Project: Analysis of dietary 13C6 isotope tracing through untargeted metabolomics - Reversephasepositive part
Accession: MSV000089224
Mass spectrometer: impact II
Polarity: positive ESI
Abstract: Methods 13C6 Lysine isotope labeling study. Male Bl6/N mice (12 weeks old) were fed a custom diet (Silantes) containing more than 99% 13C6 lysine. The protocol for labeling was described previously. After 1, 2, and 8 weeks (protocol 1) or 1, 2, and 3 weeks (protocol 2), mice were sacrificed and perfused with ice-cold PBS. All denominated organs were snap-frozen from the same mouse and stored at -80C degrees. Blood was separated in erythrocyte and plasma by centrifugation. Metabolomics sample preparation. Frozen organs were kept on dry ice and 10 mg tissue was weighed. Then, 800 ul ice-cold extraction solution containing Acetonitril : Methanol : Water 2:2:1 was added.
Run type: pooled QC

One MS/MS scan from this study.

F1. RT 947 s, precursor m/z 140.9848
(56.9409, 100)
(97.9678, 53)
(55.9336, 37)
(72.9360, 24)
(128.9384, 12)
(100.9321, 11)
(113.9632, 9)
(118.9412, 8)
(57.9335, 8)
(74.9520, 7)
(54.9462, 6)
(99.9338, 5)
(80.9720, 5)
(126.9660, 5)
Reads as inorganic or metal-containing ion.
